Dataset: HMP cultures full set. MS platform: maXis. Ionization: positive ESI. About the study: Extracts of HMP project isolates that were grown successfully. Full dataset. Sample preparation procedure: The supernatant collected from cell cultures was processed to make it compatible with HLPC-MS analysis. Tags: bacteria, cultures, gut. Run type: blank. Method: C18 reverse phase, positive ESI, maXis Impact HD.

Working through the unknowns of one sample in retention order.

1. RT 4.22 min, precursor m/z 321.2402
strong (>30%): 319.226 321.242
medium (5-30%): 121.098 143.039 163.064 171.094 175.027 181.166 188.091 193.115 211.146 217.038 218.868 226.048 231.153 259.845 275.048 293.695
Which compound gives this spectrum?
No confident match or formula.

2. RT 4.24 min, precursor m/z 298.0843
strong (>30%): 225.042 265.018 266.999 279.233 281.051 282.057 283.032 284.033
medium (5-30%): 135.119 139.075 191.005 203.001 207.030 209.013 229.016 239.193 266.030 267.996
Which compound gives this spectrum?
Tentative composition C12H13F3N2NaO2+. What was isolated is the M+1 isotope of that ion.

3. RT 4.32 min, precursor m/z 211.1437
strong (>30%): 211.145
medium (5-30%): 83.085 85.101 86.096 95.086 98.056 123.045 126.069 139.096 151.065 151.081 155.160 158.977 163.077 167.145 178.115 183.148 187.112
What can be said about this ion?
Neutral losses: CO to 183.148. Tentative composition C11H19N2O2+.
